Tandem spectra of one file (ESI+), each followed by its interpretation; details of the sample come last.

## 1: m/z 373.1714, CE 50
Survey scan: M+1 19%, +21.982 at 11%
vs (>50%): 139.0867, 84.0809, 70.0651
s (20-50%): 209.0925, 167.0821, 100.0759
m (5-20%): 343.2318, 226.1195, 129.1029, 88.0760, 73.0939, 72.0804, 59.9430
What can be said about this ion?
Ion formula probably C15H25N4O7+. Estimated probability 0.80. It comes off at 11.6 min.
Assigned peaks: 70.0651: C4H8N+; 72.0804: C4H10N+; 84.0809: C5H10N+; 88.0760: C4H10NO+; 100.0759: C5H10NO+; 129.1029: C6H13N2O+; 139.0867: C7H11N2O+; 167.0821: C8H11N2O2+; 209.0925: C10H13N2O3+; 226.1195: C12H18O4+•

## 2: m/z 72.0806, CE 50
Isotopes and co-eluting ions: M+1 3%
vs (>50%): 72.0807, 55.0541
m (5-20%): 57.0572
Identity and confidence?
The ion is C4H10N+. May be an in-source fragment. Estimated probability 1.00. It comes off at 11.6 min.
Assigned peaks: 55.0541: C4H7+ loss of NH3; 72.0807: precursor

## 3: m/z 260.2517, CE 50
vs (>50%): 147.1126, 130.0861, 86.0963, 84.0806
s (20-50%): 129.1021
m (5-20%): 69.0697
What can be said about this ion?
No annotation. The spectrum may be mixed. It comes off at 11.6 min.

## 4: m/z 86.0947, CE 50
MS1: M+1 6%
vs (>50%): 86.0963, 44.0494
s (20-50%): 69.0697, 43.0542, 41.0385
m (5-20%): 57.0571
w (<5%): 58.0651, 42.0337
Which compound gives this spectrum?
C5H12N+; most likely C5H11N as [M+H]+. No structure assigned. Estimated probability 0.83. It comes off at 11.6 min.
Assigned peaks: 41.0385: C3H5+ loss of C2H7N; 42.0337: C2H4N+ loss of C3H8; 43.0542: C3H7+ loss of C2H5N; 44.0494: C2H6N+ loss of C3H6; 58.0651: C3H8N+ loss of C2H4; 69.0697: C5H9+ loss of NH3; 86.0963: precursor

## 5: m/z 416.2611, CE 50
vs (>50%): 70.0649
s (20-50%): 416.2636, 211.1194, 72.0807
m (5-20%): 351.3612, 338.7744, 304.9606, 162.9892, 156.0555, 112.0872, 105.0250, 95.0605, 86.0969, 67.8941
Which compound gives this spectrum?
C17H34N7O5+; most likely C17H33N7O5 as [M+H]+. No structure assigned. A better scan would help confirm this. Estimated probability 0.72. It comes off at 11.6 min.
Assigned peaks: 70.0649: C4H8N+; 72.0807: C4H10N+; 86.0969: C5H12N+; 95.0605: C5H7N2+; 112.0872: C5H10N3+; 156.0555: C9H6N3+; 211.1194: C9H15N4O2+; 416.2636: precursor

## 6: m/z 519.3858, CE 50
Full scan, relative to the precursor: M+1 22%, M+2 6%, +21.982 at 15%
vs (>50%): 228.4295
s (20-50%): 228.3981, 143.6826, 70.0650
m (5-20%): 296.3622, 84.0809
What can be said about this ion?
The ion is C24H51N6O6+. Another ion of the same compound would help confirm this. Much of the strong signal is not assigned to this ion. It comes off at 11.6 min.

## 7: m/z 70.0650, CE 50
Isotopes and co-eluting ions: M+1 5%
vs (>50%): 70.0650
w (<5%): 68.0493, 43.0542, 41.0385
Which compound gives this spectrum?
The ion is C4H8N+. May be an in-source fragment. Estimated probability 0.99. It comes off at 11.6 min.
Assigned peaks: 41.0385: C3H5+ loss of CH3N; 43.0542: C3H7+ loss of HCN; 70.0650: precursor

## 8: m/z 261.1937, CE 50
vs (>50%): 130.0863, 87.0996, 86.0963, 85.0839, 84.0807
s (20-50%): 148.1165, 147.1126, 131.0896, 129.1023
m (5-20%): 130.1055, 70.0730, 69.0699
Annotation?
Small ions: 147.1126 C6H15N2O2+, 130.0863 C6H12NO2+, 129.1023 C6H13N2O+, 86.0963 C5H12N+, 84.0807 C5H10N+, 69.0699 C5H9+. The spectrum may be mixed. It comes off at 11.6 min.

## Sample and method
Organism: Escherichia coli
Mass spectrometer: Thermo Orbitrap Exploris 240
Run details: strain: clinical isolate; time: 4 h; dose: 4x MIC; material: culture supernatant
Project: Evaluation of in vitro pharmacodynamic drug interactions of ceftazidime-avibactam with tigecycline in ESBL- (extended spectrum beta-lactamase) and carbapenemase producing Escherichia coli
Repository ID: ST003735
